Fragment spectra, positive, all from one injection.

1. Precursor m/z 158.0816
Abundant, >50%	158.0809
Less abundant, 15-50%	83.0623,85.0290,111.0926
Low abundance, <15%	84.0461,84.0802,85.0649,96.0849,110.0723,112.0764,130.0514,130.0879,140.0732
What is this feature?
Ion formula C7H12NO3+; adduct and structure open. RT = 16 s

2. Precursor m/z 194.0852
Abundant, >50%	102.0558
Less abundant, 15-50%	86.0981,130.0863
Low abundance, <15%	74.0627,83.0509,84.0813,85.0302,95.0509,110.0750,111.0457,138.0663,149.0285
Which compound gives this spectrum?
Best ion formula, uncertain: C7H16NO3S+. The call may need more than this one scan. Confidence 0.84. RT = 17 s.
Structure candidates for C7H15NO3S [M+H]+, most likely first: CCNC(CCS(C)=O)C(=O)O (in silico) (0.14); not listed (0.86)
Peaks: m/z 84.0813 C5H10N+; m/z 102.0558 C4H8NO2+ (C3H8OS lost); m/z 130.0863 C6H12NO2+ (CH4OS lost)

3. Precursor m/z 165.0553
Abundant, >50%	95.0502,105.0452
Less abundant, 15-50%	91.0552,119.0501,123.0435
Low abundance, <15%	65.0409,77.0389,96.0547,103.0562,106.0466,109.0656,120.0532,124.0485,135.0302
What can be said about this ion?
Best ion formula, uncertain: C9H9O3+. This ion alone may not settle the call. Confidence 0.89. RT = 21 s.
Peaks: m/z 77.0389 C6H5+ (C3H4O3 lost); m/z 91.0552 C7H7+ (C2H2O3 lost); m/z 95.0502 C6H7O+ (C3H2O2 lost); m/z 109.0656 C7H9O+ (C2O2 lost); m/z 119.0501 C8H7O+ (CH2O2 lost)

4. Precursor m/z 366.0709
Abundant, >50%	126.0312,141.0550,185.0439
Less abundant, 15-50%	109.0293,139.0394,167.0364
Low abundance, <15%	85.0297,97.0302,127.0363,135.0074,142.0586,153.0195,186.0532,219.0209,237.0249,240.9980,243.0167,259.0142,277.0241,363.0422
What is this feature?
Fragments with one fitting formula: 141.0550 C7H9O3+, 139.0394 C7H7O3+, 109.0293 C6H5O2+. No formula scored well. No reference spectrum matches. RT = 38 s

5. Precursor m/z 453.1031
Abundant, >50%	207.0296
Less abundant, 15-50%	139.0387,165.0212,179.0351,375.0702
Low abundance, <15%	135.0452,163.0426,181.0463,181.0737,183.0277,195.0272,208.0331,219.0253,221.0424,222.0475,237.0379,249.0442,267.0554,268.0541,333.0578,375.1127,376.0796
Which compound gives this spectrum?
Candidate ion formulas, none certain: C14H22N4O11P+, score 0.42. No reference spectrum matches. RT = 42 s

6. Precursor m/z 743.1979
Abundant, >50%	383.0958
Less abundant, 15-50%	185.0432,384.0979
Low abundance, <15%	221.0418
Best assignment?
Best ion formula, uncertain: C30H40NaO20+. Confidence 0.90. RT = 81 s.
Peaks: m/z 185.0432 C6H10NaO5+; m/z 221.0418 C9H10NaO5+; m/z 383.0958 C15H20NaO10+

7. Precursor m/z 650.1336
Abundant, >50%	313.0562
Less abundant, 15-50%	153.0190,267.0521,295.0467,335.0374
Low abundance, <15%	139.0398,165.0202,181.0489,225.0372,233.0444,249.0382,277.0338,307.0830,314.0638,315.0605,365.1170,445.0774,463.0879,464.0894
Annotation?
Tentatively O=C(OC1Cc2c(O)cc3c(c2OC1c1cc(O)c(O)c(O)c1)C1(O)C(=O)OC(C(O)CO)C1(O)O3)c1cc(O)c(O)c(O)c1 (C28H24O17, [M+NH4]+). Confidence 0.50. RT = 107 s.
Structure candidates for C28H24O17 [M+NH4]+, most likely first: O=C(OC1Cc2c(O)cc3c(c2OC1c1cc(O)c(O)c(O)c1)C1(O)C(=O)OC(C(O)CO)C1(O)O3)c1cc(O)c(O)c(O)c1 (0.50); not listed (0.50)
Peaks: m/z 139.0398 C7H7O3+; m/z 153.0190 C7H5O4+; m/z 233.0444 C12H9O5+; m/z 267.0521 C12H11O7+; m/z 295.0467 C13H11O8+; m/z 307.0830 C15H15O7+; m/z 313.0562 C13H13O9+; m/z 365.1170 C25H17O3+; m/z 445.0774 C21H17O11+; m/z 463.0879 C21H19O12+

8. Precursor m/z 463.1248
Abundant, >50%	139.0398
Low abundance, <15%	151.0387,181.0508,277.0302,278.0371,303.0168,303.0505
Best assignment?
Best ion formula, uncertain: C22H23O11+. Confidence 0.82. RT = 152 s.
Peaks: m/z 139.0398 C7H7O3+; m/z 151.0387 C8H7O3+; m/z 181.0508 C9H9O4+; m/z 303.0505 C15H11O7+

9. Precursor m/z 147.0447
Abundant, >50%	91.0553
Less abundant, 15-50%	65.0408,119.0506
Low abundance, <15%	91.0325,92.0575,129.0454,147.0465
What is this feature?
Best ion formula, uncertain: C9H7O2+. The call may need more than this one scan. Confidence 0.62. RT = 166 s.
Peaks: m/z 91.0553 C7H7+ (C2O2 lost)

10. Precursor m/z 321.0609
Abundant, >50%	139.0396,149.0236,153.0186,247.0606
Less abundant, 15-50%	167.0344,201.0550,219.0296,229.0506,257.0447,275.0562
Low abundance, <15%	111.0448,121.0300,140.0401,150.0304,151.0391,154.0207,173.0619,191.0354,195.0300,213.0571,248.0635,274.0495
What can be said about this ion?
Tentatively Dihydromyricetin, O=C1c2c(O)cc(O)cc2OC(c2cc(O)c(O)c(O)c2)C1O (C15H12O8, [M+H]+). Confidence 0.65. RT = 172 s.
Structure candidates for C15H12O8 [M+H]+, most likely first: Dihydromyricetin, O=C1c2c(O)cc(O)cc2OC(c2cc(O)c(O)c(O)c2)C1O (0.65); O=C1C(O)c2c(O)cc(O)cc2OC1c1ccc(O)c(O)c1O (0.15); O=C1c2c(O)cc(O)cc2OC(c2cc(O)c(O)cc2O)C1O (0.05); O=C1c2c(O)cc(O)cc2OC(c2c(O)cc(O)cc2O)C1O (0.05); not listed (0.10)
Peaks: m/z 111.0448 C6H7O2+; m/z 139.0396 C7H7O3+; m/z 149.0236 C8H5O3+; m/z 151.0391 C8H7O3+; m/z 153.0186 C7H5O4+; m/z 167.0344 C8H7O4+; m/z 191.0354 C10H7O4+; m/z 195.0300 C9H7O5+; m/z 201.0550 C12H9O3+; m/z 219.0296 C11H7O5+; m/z 229.0506 C13H9O4+ (C2H4O4 lost); m/z 247.0606 C13H11O5+ (C2H2O3 lost); m/z 257.0447 C14H9O5+ (CH2O2 + H2O lost); m/z 275.0562 C14H11O6+ (CH2O2 lost)

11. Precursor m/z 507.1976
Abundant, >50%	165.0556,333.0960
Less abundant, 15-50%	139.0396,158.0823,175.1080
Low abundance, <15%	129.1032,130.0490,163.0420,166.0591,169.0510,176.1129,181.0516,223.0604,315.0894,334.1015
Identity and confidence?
Likely formula C24H30N2O10 ([M+H]+, ion C24H31N2O10+). Confidence 0.79. RT = 194 s.
Peaks: m/z 129.1032 C6H13N2O+; m/z 139.0396 C7H7O3+; m/z 158.0823 C7H12NO3+; m/z 165.0556 C9H9O3+; m/z 169.0510 C8H9O4+; m/z 175.1080 C7H15N2O3+; m/z 223.0604 C11H11O5+

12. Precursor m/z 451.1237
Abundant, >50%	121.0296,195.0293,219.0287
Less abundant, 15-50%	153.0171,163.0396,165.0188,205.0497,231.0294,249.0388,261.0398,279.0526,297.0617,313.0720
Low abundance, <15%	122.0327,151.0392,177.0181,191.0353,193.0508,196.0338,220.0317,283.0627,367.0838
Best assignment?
Tentatively 6C-glucosyl-2-hydroxynaringenin, O=C(CC(=O)c1c(O)cc(O)c(C2OC(CO)C(O)C(O)C2O)c1O)c1ccc(O)cc1 (C21H22O11, [M+H]+). Confidence 0.56. RT = 197 s.
Structure candidates for C21H22O11 [M+H]+, most likely first: 6C-glucosyl-2-hydroxynaringenin, O=C(CC(=O)c1c(O)cc(O)c(C2OC(CO)C(O)C(O)C2O)c1O)c1ccc(O)cc1 (0.56); O=C1CC(O)(c2ccc(O)cc2)Oc2c1c(O)cc(O)c2C1OC(CO)C(O)C(O)C1O (0.05); not listed (0.39)
Peaks: m/z 121.0296 C7H5O2+; m/z 151.0392 C8H7O3+; m/z 163.0396 C9H7O3+; m/z 165.0188 C8H5O4+; m/z 177.0181 C9H5O4+; m/z 191.0353 C10H7O4+; m/z 193.0508 C10H9O4+; m/z 195.0293 C9H7O5+; m/z 205.0497 C11H9O4+; m/z 219.0287 C11H7O5+; m/z 231.0294 C12H7O5+; m/z 261.0398 C13H9O6+; m/z 297.0617 C13H13O8+; m/z 313.0720 C17H13O6+; m/z 367.0838 C20H15O7+ (CH8O4 lost)

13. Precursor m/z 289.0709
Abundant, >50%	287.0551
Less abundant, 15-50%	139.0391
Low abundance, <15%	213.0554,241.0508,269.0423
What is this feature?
Ion formula C15H13O6+; adduct and structure open. RT = 203 s

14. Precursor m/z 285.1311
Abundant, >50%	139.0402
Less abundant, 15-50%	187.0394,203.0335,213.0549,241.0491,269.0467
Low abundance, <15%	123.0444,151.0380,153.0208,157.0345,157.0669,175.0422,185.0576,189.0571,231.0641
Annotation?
No formula scored well. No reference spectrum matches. RT = 205 s

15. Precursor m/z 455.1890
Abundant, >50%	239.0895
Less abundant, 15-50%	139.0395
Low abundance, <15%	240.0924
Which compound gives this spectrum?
Best ion formula, uncertain: C20H32NaO10+. Confidence 0.69. RT = 210 s.
Peaks: m/z 139.0395 C7H7O3+; m/z 239.0895 C10H16NaO5+

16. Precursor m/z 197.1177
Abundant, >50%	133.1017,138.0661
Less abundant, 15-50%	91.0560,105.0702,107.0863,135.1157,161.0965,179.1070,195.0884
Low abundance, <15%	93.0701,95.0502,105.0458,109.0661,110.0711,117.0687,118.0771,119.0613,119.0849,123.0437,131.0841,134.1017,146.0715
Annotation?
Tentatively Loliolide, CC1(C)CC(O)CC2(C)OC(=O)C=C12 (C11H16O3, [M+H]+). This scan alone may not settle the call. Confidence 0.61. RT = 223 s.
Structure candidates for C11H16O3 [M+H]+, most likely first: Loliolide, CC1(C)CC(O)CC2(C)OC(=O)C=C12 (0.61); CC1(C)CC2=CC(=O)OC2C(C)(O)C1 (0.05); not listed (0.34)
Peaks: m/z 93.0701 C7H9+; m/z 95.0502 C6H7O+; m/z 105.0702 C8H9+ (C3H8O3 lost); m/z 107.0863 C8H11+ (C3H6O3 lost); m/z 109.0661 C7H9O+ (C4H8O2 lost); m/z 123.0437 C7H7O2+ (C4H10O lost); m/z 133.1017 C10H13+ (CH2O2 + H2O lost); m/z 161.0965 C11H13O+ (2 H2O lost); m/z 179.1070 C11H15O2+ (H2O lost)

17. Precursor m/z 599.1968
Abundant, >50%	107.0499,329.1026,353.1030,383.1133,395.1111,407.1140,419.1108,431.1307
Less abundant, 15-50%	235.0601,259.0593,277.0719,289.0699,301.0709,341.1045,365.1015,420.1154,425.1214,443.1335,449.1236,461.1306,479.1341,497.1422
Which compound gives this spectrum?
Likely Phloretin + C-Hex, C-Hex, O=C(CCc1ccc(O)cc1)c1c(O)c(C2OC(CO)C(O)C(O)C2O)c(O)c(C2OC(CO)C(O)C(O)C2O)c1O (C27H34O15, [M+H]+). RT = 229 s

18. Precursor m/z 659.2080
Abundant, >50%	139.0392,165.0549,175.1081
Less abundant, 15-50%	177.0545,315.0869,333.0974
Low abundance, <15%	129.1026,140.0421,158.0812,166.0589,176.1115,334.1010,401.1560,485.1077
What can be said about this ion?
Best ion formula, uncertain: C31H35N2O14+. Confidence 0.74. RT = 230 s.
Peaks: m/z 129.1026 C6H13N2O+; m/z 139.0392 C7H7O3+; m/z 158.0812 C7H12NO3+; m/z 165.0549 C9H9O3+; m/z 175.1081 C7H15N2O3+; m/z 177.0545 C10H9O3+; m/z 315.0869 C17H15O6+; m/z 333.0974 C17H17O7+

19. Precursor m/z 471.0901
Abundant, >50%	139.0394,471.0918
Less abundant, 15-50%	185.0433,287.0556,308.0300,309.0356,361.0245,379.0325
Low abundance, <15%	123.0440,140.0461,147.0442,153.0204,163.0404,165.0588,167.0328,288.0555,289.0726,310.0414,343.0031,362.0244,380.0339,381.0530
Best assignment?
Likely Kaempferol-3-O-glucoside, O=c1c(OC2OC(CO)C(O)C(O)C2O)c(-c2ccc(O)cc2)oc2cc(O)cc(O)c12 or a close isomer (C21H20O11, [M+Na]+). Class: Flavonoids. Confidence 0.73. RT = 238 s.
Structure candidates for C21H20O11 [M+Na]+, most likely first: Kaempferol-3-O-glucoside, O=c1c(OC2OC(CO)C(O)C(O)C2O)c(-c2ccc(O)cc2)oc2cc(O)cc(O)c12 (0.38); O=c1cc2oc(-c3ccc(O)c(O)c3)c(OC3OC(CO)C(O)C(O)C3O)cc-2c(O)c1 (0.09); O=c1c(OCC2OC(O)C(O)C(O)C2O)c(-c2ccc(O)cc2)oc2cc(O)cc(O)c12 (0.05); not listed (0.48)
Peaks: m/z 123.0440 C7H7O2+; m/z 139.0394 C7H7O3+; m/z 147.0442 C9H7O2+; m/z 163.0404 C9H7O3+; m/z 167.0328 C6H8NaO4+; m/z 185.0433 C6H10NaO5+; m/z 287.0556 C15H11O6+; m/z 289.0726 C15H13O6+; m/z 308.0300 C15H9NaO6+•; m/z 379.0325 C16H11O11+ (C5H9Na lost); m/z 471.0918 C21H20NaO11+ precursor

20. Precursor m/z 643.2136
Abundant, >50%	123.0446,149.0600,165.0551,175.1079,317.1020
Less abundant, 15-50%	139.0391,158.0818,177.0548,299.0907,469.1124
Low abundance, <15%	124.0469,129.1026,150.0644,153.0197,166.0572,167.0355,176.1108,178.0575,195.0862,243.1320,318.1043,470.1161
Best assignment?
Fragments with one fitting formula: 158.0818 C7H12NO3+, 129.1026 C6H13N2O+, 123.0446 C7H7O2+. No formula scored well. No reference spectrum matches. RT = 251 s

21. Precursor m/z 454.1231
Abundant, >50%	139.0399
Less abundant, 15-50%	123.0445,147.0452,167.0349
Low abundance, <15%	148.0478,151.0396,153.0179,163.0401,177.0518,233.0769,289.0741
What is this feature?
Best ion formula, uncertain: C24H21O9+. The selected precursor is its M+1 isotope peak. Confidence 0.51. RT = 253 s

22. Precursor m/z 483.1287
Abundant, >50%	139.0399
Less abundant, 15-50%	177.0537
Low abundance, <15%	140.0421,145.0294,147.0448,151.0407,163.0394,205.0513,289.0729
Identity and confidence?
Tentatively Epigallocatechin-3-O-ferulate, COc1cc(C=CC(=O)OC2Cc3c(O)cc(O)cc3OC2c2cc(O)c(O)c(O)c2)ccc1O or a related isomer (C25H22O10, [M+H]+). Confidence 0.52. RT = 254 s.
Structure candidates for C25H22O10 [M+H]+, most likely first: Epigallocatechin-3-O-ferulate, COc1cc(C=CC(=O)OC2Cc3c(O)cc(O)cc3OC2c2cc(O)c(O)c(O)c2)ccc1O (0.36); not listed (0.64)
Peaks: m/z 139.0399 C7H7O3+; m/z 145.0294 C9H5O2+; m/z 147.0448 C9H7O2+; m/z 163.0394 C9H7O3+; m/z 289.0729 C15H13O6+

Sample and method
Source given for the study: food metagenome
MS platform: maXis
Sample: material: Orchid Oolong; setting: food; method: C18 RP-UHPLC, positive mode, Bruker maXis Impact; food type: Tea_oolong; extract: ethanol
Data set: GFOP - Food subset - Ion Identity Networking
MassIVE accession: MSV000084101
